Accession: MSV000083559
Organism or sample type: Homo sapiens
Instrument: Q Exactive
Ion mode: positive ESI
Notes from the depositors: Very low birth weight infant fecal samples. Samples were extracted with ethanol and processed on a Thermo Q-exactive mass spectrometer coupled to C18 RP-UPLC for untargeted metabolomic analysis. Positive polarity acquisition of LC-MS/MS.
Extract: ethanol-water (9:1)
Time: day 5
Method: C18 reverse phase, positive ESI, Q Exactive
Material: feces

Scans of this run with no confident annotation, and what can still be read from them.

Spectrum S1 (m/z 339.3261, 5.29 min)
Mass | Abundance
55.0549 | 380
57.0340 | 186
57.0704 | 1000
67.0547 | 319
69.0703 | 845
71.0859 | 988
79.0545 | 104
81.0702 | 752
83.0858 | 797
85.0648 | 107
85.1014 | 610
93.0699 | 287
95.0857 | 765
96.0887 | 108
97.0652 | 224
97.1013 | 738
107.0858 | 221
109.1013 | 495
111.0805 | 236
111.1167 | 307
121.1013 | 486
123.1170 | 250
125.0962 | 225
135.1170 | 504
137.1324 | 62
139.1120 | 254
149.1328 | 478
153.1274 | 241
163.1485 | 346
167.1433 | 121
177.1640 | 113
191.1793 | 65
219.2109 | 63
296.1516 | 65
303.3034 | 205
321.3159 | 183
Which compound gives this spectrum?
[M+H-H2O]+ of C22H44O3; a weak lead is 8-hydroxydocosanoic acid, CCCCCCCCCCCCCCC(O)CCCCCCC(=O)O or something close to it. Confidence 0.51.
Peak formulas, by exact mass: m/z 55.0549 C4H7+; m/z 57.0340 C3H5O+; m/z 57.0704 C4H9+; m/z 67.0547 C5H7+; m/z 69.0703 C5H9+; m/z 71.0859 C5H11+; m/z 79.0545 C6H7+; m/z 81.0702 C6H9+; m/z 83.0858 C6H11+; m/z 85.0648 C5H9O+; m/z 85.1014 C6H13+; m/z 93.0699 C7H9+; m/z 95.0857 C7H11+; m/z 97.0652 C6H9O+; m/z 97.1013 C7H13+; m/z 107.0858 C8H11+; m/z 109.1013 C8H13+; m/z 111.0805 C7H11O+; m/z 111.1167 C8H15+; m/z 121.1013 C9H13+; m/z 123.1170 C9H15+; m/z 125.0962 C8H13O+; m/z 135.1170 C10H15+; m/z 137.1324 C10H17+; m/z 139.1120 C9H15O+; m/z 149.1328 C11H17+; m/z 153.1274 C10H17O+; m/z 163.1485 C12H19+; m/z 167.1433 C11H19O+; m/z 177.1640 C13H21+; m/z 303.3034 C22H39+ loss of 2 H2O; m/z 321.3159 C22H41O+ loss of H2O

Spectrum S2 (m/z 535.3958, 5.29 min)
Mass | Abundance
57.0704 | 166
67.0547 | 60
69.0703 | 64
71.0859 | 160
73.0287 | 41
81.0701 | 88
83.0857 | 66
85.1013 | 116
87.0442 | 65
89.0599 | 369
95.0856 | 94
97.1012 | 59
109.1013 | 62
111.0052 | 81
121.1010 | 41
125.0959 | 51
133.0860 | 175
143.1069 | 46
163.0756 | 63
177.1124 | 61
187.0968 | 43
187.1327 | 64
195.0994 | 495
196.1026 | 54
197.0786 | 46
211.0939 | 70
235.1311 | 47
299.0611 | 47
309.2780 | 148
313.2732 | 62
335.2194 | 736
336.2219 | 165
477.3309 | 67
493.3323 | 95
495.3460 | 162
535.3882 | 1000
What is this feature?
Fragments with one fitting formula: 121.1010 C9H13+, 109.1013 C8H13+, 97.1012 C7H13+, 95.0856 C7H11+, 89.0599 C4H9O2+, 87.0442 C4H7O2+, 85.1013 C6H13+, 83.0857 C6H11+, 81.0701 C6H9+, 73.0287 C3H5O2+, 71.0859 C5H11+, 69.0703 C5H9+, 67.0547 C5H7+, 57.0704 C4H9+. Often a marker: 89.0599 (polyethylene glycol unit); isomers are possible. No confident formula. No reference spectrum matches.

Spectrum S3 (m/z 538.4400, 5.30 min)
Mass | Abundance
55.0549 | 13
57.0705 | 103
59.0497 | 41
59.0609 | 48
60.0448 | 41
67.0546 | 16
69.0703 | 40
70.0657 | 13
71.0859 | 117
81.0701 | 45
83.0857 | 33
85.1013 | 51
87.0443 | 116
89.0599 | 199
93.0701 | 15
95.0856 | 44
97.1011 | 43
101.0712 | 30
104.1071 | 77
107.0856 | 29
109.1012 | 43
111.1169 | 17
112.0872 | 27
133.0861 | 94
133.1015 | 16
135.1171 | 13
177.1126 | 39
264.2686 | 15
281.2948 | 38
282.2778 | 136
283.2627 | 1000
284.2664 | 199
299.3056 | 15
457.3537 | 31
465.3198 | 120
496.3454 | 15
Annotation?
Fragments with one fitting formula: 104.1071 C5H14NO+, 89.0599 C4H9O2+, 87.0443 C4H7O2+, 85.1013 C6H13+, 71.0859 C5H11+, 57.0705 C4H9+. Often a marker: 89.0599 (polyethylene glycol unit); isomers are possible. No confident formula. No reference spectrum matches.

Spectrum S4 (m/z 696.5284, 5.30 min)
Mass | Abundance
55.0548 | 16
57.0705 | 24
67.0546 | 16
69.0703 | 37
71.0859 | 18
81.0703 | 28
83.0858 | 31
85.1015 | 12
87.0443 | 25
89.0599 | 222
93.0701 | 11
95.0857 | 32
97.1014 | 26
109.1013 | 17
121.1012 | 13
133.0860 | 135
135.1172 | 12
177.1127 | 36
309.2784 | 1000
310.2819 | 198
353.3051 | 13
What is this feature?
[M+NH4]+ of C36H70O11; a weak lead is CCCCCCCCC=CCCCCCCCC(=O)OCCOCCOCCOCCOCCOCCOCCOCCOCCO or something close to it. Confidence 0.65.
Peak formulas, by exact mass: m/z 89.0599 C4H9O2+; m/z 133.0860 C6H13O3+; m/z 309.2784 C20H37O2+
Possible structures for C36H70O11 [M+NH4]+ (probability): CCCCCCCCC=CCCCCCCCC(=O)OCCOCCOCCOCCOCCOCCOCCOCCOCCO (0.65); not listed (0.35)

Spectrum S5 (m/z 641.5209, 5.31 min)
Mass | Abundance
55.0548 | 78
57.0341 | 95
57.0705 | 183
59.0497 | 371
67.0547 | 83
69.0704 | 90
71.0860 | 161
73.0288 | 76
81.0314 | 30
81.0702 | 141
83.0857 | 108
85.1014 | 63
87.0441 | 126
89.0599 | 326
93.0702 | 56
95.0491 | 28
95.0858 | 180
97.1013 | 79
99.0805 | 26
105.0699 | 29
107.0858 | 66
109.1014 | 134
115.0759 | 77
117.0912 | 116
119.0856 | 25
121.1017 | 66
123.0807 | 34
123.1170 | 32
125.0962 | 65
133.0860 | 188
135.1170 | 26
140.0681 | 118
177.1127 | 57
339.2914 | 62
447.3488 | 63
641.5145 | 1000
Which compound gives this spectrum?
Fragments with one fitting formula: 135.1170 C10H15+, 123.1170 C9H15+, 121.1017 C9H13+, 119.0856 C9H11+, 115.0759 C6H11O2+, 109.1014 C8H13+, 107.0858 C8H11+, 105.0699 C8H9+, 97.1013 C7H13+, 95.0858 C7H11+, 93.0702 C7H9+, 89.0599 C4H9O2+, 87.0441 C4H7O2+, 85.1014 C6H13+, 83.0857 C6H11+, 81.0702 C6H9+, 73.0288 C3H5O2+, 71.0860 C5H11+, 69.0704 C5H9+, 67.0547 C5H7+, 59.0497 C3H7O+, 57.0705 C4H9+, 57.0341 C3H5O+, 55.0548 C4H7+. Often a marker: 89.0599 (polyethylene glycol unit); isomers are possible. No confident formula. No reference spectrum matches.

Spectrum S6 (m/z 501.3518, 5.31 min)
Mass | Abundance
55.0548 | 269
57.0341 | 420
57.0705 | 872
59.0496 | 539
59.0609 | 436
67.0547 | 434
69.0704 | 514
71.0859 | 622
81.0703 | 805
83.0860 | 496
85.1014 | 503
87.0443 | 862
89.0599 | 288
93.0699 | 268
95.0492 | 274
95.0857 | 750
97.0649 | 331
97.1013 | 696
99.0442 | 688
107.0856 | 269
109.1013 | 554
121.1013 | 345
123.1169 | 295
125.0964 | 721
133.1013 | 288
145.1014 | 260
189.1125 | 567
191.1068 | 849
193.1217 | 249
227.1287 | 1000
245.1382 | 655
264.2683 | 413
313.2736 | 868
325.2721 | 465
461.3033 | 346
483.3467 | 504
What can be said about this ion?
Fragments with one fitting formula: 145.1014 C11H13+, 133.1013 C10H13+, 123.1169 C9H15+, 121.1013 C9H13+, 109.1013 C8H13+, 107.0856 C8H11+, 97.1013 C7H13+, 95.0857 C7H11+, 93.0699 C7H9+, 89.0599 C4H9O2+, 87.0443 C4H7O2+, 85.1014 C6H13+, 83.0860 C6H11+, 81.0703 C6H9+, 71.0859 C5H11+, 69.0704 C5H9+, 67.0547 C5H7+, 59.0609 C2H7N2+, 59.0496 C3H7O+, 57.0705 C4H9+, 57.0341 C3H5O+, 55.0548 C4H7+. Often a marker: 89.0599 (polyethylene glycol unit); isomers are possible. No confident formula. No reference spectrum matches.

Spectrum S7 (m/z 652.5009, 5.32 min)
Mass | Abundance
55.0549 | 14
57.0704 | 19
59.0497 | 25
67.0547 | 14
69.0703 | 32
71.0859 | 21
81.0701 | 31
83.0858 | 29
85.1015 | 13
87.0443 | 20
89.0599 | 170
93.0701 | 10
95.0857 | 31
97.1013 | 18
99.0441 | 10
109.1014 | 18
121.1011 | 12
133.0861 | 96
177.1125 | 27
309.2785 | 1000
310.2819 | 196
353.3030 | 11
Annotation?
[M+NH4]+ of C34H66O10; a weak lead is CCCCCCCCC=CCCCCCCCC(=O)OCCOCCOCCOCCOCCOCCOCCOCCO or something close to it. Confidence 0.59.
Peak formulas, by exact mass: m/z 309.2785 C20H37O2+
Possible structures for C34H66O10 [M+NH4]+ (probability): CCCCCCCCC=CCCCCCCCC(=O)OCCOCCOCCOCCOCCOCCOCCOCCO (0.59); not listed (0.41)

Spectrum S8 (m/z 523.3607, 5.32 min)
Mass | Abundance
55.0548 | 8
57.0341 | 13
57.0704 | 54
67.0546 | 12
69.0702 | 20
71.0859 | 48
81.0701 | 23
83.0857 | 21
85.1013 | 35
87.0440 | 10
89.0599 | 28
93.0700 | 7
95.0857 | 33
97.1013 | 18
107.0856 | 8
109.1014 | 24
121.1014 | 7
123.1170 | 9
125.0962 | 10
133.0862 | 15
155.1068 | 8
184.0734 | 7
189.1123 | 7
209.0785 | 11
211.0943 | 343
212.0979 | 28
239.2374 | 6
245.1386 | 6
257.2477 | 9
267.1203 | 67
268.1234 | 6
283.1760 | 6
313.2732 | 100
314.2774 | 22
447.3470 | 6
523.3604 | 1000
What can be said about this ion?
Ion formula probably C28H52NaO7+.
Peak formulas, by exact mass: m/z 57.0704 C4H9+; m/z 69.0702 C5H9+; m/z 71.0859 C5H11+; m/z 81.0701 C6H9+; m/z 83.0857 C6H11+; m/z 85.1013 C6H13+; m/z 95.0857 C7H11+; m/z 97.1013 C7H13+; m/z 109.1014 C8H13+; m/z 211.0943 C9H16NaO4+; m/z 267.1203 C12H20NaO5+; m/z 313.2732 C19H37O3+; m/z 523.3604 C28H52NaO7+ (precursor)

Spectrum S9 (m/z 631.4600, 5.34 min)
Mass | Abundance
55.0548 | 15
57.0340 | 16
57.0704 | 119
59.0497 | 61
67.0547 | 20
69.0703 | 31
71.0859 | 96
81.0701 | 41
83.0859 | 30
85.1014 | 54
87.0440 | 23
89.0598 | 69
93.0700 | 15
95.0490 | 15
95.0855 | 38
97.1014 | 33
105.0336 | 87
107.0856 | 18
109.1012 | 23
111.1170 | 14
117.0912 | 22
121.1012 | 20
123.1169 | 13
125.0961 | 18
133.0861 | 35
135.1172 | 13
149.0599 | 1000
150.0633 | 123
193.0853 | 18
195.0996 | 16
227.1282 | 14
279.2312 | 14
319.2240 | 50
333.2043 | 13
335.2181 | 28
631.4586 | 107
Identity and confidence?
Fragments with one fitting formula: 89.0598 C4H9O2+, 85.1014 C6H13+, 71.0859 C5H11+, 59.0497 C3H7O+, 57.0704 C4H9+. No confident formula. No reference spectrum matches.

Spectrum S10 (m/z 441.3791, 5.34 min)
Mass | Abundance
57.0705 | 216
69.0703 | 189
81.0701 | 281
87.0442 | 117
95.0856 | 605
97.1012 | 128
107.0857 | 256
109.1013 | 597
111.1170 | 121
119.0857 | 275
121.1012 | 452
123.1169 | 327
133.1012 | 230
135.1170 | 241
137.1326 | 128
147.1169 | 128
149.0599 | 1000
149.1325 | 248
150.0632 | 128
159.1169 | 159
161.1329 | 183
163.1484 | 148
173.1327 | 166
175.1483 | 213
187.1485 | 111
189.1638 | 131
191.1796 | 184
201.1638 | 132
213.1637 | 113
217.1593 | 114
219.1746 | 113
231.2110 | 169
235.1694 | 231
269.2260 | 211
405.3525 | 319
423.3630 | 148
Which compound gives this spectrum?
Fragments with one fitting formula: 173.1327 C13H17+, 163.1484 C12H19+, 161.1329 C12H17+, 159.1169 C12H15+, 149.1325 C11H17+, 147.1169 C11H15+, 137.1326 C10H17+, 135.1170 C10H15+, 133.1012 C10H13+, 123.1169 C9H15+, 121.1012 C9H13+, 119.0857 C9H11+, 111.1170 C8H15+, 109.1013 C8H13+, 107.0857 C8H11+, 97.1012 C7H13+, 95.0856 C7H11+, 87.0442 C4H7O2+, 81.0701 C6H9+, 69.0703 C5H9+, 57.0705 C4H9+. No confident formula. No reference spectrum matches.

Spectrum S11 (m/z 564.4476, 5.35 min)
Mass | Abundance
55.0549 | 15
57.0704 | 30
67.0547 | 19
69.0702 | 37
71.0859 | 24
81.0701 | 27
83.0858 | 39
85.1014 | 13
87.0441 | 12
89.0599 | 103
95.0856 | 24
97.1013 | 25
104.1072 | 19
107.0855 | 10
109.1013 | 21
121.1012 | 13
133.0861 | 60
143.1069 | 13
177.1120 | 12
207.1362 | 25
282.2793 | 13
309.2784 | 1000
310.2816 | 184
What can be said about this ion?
[M+NH4]+ of C30H58O8; a weak lead is CCCCCCCCC=CCCCCCCCC(=O)OCCOCCOCCOCCOCCOCCO or something close to it. Confidence 0.68.
Peak formulas, by exact mass: m/z 309.2784 C20H37O2+
Possible structures for C30H58O8 [M+NH4]+ (probability): CCCCCCCCC=CCCCCCCCC(=O)OCCOCCOCCOCCOCCOCCO (0.68); not listed (0.32)

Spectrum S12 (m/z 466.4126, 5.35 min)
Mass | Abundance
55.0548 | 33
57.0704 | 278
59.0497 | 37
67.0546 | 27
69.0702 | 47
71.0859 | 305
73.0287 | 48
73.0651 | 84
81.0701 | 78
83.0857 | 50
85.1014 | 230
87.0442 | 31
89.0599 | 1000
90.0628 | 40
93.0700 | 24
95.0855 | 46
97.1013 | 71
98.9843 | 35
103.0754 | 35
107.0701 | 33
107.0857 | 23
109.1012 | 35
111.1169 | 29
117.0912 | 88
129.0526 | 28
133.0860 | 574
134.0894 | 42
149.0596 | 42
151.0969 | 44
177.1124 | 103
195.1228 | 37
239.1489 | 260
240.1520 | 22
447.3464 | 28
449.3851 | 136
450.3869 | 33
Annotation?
[M+NH4]+ of C25H52O6; a weak lead is CCCCCCCCCCCCCCCOCCOCCOCCOCCOCCO or something close to it. Confidence 0.54.
Peak formulas, by exact mass: m/z 57.0704 C4H9+; m/z 69.0702 C5H9+; m/z 71.0859 C5H11+; m/z 73.0287 C3H5O2+; m/z 73.0651 C4H9O+; m/z 81.0701 C6H9+; m/z 83.0857 C6H11+; m/z 85.1014 C6H13+; m/z 95.0855 C7H11+; m/z 97.1013 C7H13+; m/z 117.0912 C6H13O2+; m/z 151.0969 C6H15O4+; m/z 239.1489 C10H23O6+; m/z 449.3851 C25H53O6+ loss of NH3
Possible structures for C25H52O6 [M+NH4]+ (probability): CCCCCCCCCCCCCCCOCCOCCOCCOCCOCCO (0.54); not listed (0.46)

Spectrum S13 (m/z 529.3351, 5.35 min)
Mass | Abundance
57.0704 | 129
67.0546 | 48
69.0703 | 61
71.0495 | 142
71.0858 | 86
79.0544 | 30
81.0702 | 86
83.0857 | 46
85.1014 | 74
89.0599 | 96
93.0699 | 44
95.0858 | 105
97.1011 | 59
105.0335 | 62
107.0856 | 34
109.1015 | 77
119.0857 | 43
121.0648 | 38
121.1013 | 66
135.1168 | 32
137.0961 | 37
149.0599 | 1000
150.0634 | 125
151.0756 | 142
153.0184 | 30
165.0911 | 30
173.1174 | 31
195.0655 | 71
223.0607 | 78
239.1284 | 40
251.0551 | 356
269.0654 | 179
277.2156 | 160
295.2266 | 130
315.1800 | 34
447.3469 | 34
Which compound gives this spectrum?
Fragments with one fitting formula: 121.1013 C9H13+, 109.1015 C8H13+, 97.1011 C7H13+, 95.0858 C7H11+, 89.0599 C4H9O2+, 85.1014 C6H13+, 81.0702 C6H9+, 71.0858 C5H11+, 71.0495 C4H7O+, 69.0703 C5H9+, 57.0704 C4H9+. Candidate ion formulas, none certain: C26H50NaO9+ (95% of fragment height). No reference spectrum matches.

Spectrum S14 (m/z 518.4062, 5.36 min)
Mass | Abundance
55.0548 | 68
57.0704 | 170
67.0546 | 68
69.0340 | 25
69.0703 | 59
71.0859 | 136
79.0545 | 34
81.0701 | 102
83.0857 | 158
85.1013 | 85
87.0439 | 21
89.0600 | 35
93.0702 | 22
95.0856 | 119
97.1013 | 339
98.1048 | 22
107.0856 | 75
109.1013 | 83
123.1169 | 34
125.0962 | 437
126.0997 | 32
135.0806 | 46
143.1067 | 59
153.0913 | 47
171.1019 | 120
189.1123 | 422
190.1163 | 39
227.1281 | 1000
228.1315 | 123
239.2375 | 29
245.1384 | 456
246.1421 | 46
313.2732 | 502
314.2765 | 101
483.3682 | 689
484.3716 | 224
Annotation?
Ion formula probably C28H56NO7+.
Peak formulas, by exact mass: m/z 55.0548 C4H7+; m/z 57.0704 C4H9+; m/z 67.0546 C5H7+; m/z 69.0703 C5H9+; m/z 71.0859 C5H11+; m/z 81.0701 C6H9+; m/z 83.0857 C6H11+; m/z 85.1013 C6H13+; m/z 95.0856 C7H11+; m/z 97.1013 C7H13+; m/z 107.0856 C8H11+; m/z 109.1013 C8H13+; m/z 125.0962 C8H13O+; m/z 135.0806 C9H11O+; m/z 143.1067 C8H15O2+; m/z 153.0913 C9H13O2+; m/z 171.1019 C9H15O3+; m/z 189.1123 C9H17O4+; m/z 227.1281 C12H19O4+; m/z 245.1384 C12H21O5+; m/z 313.2732 C19H37O3+; m/z 483.3682 C28H51O6+ loss of H2O + NH3

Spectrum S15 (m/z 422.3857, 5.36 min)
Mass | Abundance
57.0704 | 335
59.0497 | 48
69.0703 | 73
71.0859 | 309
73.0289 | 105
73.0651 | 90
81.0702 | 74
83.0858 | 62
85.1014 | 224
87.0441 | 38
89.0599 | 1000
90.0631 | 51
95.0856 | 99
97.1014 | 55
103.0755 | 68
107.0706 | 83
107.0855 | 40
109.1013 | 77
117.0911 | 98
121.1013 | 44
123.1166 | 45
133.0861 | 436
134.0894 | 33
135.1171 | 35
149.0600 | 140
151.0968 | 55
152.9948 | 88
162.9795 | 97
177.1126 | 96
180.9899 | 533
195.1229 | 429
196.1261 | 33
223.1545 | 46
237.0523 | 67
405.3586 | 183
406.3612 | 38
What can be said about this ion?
Likely formula C23H48O5 ([M+NH4]+, ion C23H52NO5+). Confidence 0.78.
Peak formulas, by exact mass: m/z 57.0704 C4H9+; m/z 59.0497 C3H7O+; m/z 69.0703 C5H9+; m/z 71.0859 C5H11+; m/z 73.0289 C3H5O2+; m/z 73.0651 C4H9O+; m/z 81.0702 C6H9+; m/z 83.0858 C6H11+; m/z 85.1014 C6H13+; m/z 95.0856 C7H11+; m/z 97.1014 C7H13+; m/z 103.0755 C5H11O2+; m/z 107.0706 C4H11O3+; m/z 109.1013 C8H13+; m/z 117.0911 C6H13O2+; m/z 121.1013 C9H13+; m/z 123.1166 C9H15+; m/z 151.0968 C6H15O4+; m/z 195.1229 C8H19O5+; m/z 223.1545 C10H23O5+; m/z 405.3586 C23H49O5+ loss of NH3
Possible structures for C23H48O5 [M+NH4]+ (probability): 2-[2-[2-(2-pentadecoxyethoxy)ethoxy]ethoxy]ethanol, CCCCCCCCCCCCCCCOCCOCCOCCOCCO (0.42); not listed (0.58)

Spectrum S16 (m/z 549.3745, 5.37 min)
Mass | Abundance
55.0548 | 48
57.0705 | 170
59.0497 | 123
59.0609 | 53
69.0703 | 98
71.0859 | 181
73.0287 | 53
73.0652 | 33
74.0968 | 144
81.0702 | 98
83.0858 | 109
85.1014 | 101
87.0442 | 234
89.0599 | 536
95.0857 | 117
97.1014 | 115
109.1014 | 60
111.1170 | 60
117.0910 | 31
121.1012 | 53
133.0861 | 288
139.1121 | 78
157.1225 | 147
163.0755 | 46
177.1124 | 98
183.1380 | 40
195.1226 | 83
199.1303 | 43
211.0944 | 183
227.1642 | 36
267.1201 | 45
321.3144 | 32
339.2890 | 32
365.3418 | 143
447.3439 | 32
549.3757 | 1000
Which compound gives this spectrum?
Ion formula probably C30H54NaO7+.
Peak formulas, by exact mass: m/z 55.0548 C4H7+; m/z 57.0705 C4H9+; m/z 59.0497 C3H7O+; m/z 69.0703 C5H9+; m/z 71.0859 C5H11+; m/z 73.0287 C3H5O2+; m/z 73.0652 C4H9O+; m/z 81.0702 C6H9+; m/z 83.0858 C6H11+; m/z 85.1014 C6H13+; m/z 87.0442 C4H7O2+; m/z 95.0857 C7H11+; m/z 97.1014 C7H13+; m/z 109.1014 C8H13+; m/z 111.1170 C8H15+; m/z 117.0910 C6H13O2+; m/z 121.1012 C9H13+; m/z 139.1121 C9H15O+; m/z 157.1225 C9H17O2+; m/z 163.0755 C10H11O2+; m/z 183.1380 C11H19O2+; m/z 195.1226 C8H19O5+; m/z 199.1303 C9H20NaO3+; m/z 211.0944 C9H16NaO4+; m/z 227.1642 C13H23O3+; m/z 267.1201 C12H20NaO5+; m/z 447.3439 C26H48NaO4+; m/z 549.3757 C30H54NaO7+ (precursor)
